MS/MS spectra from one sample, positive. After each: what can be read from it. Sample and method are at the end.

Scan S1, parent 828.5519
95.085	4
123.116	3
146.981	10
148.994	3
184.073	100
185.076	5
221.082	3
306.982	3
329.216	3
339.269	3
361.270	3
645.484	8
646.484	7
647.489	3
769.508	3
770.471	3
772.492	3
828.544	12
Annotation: Tentative composition C46H80NNaO8P+. Likely class: Glycerophospholipids. (p = 0.85). tR 558 s.
Peak formulas, by exact mass: 146.981 C2H5NaO4P+ | 828.544 C46H80NNaO8P+ precursor

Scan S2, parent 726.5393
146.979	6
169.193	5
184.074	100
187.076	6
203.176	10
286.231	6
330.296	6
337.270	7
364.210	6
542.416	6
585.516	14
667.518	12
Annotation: Tentative composition C41H77NO7P+. (p = 0.79). tR 558 s.
Peak formulas, by exact mass: 187.076 C12H11O2+ | 542.416 C27H61NO7P+ (loss of C14H16)

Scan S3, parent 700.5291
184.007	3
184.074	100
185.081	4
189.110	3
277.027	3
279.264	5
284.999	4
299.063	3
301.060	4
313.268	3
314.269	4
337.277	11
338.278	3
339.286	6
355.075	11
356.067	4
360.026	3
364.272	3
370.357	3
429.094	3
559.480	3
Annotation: Tentative composition C39H75NO7P+. Likely class: Glycerophospholipids. (p = 0.84). tR 582 s.
Peak formulas, by exact mass: 185.081 C9H13O4+ | 339.286 C21H39O3+

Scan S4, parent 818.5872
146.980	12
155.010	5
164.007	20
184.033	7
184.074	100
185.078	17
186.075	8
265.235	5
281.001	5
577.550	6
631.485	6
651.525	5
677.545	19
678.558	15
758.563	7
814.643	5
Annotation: Tentative composition C44H85NO10P+. Likely class: Glycerophospholipids. (p = 0.76). tR 583 s.
Peak formulas, by exact mass: 155.010 C3H8O5P+ | 186.075 C8H12NO4+ | 677.545 C38H78O7P+ (loss of C6H7NO3) | 678.558 C41H77NO4P+ (loss of C3H8O6) | 758.563 C42H81NO8P+ (loss of C2H4O2)

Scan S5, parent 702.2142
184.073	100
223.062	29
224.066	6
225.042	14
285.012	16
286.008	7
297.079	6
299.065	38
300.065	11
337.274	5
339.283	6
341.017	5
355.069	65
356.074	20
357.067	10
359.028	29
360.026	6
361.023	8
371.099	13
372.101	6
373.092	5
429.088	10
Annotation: Likely siloxane background ion. (p = 0.95). tR 584 s.

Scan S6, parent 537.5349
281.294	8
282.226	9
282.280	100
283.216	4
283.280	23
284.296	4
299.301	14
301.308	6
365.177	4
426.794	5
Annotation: [M+H]+ of C34H68N2O2; a weak lead is N-[2-(hexadecanoylamino)ethyl]hexadecanamide, CCCCCCCCCCCCCCCC(=O)NCCNC(=O)CCCCCCCCCCCCCCC or something close to it. Likely class: Fatty Acyls. (p = 0.66). tR 598 s.
Ranked candidates for C34H68N2O2 [M+H]+: N-[2-(hexadecanoylamino)ethyl]hexadecanamide, CCCCCCCCCCCCCCCC(=O)NCCNC(=O)CCCCCCCCCCCCCCC 0.66 | other 0.34
Peak formulas, by exact mass: 281.294 C18H37N2+ | 282.280 C18H36NO+ | 284.296 C18H38NO+ | 301.308 C19H41O2+

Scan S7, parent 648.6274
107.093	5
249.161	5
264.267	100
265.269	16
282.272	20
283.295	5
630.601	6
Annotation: Likely formula C42H81NO3 ([M+H]+, ion C42H82NO3+). (p = 0.86). tR 604 s.
Peak formulas, by exact mass: 264.267 C18H34N+

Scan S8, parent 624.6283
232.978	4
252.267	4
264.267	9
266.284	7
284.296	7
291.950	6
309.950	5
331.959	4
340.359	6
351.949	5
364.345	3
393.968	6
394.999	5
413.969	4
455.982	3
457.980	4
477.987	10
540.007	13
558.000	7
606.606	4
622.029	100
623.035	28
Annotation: Tentative composition C40H82NO3+. Some main peaks are unassigned, so the spectrum may be mixed. tR 613 s.

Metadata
Mass spectrometer: maXis
Study design: Blood samples from antibiotic-treated mice were profiled by mass spectrometry.
Run type: blank
Method: maXis qTOF
Study: Antibiotic Mice blood 2.11.19
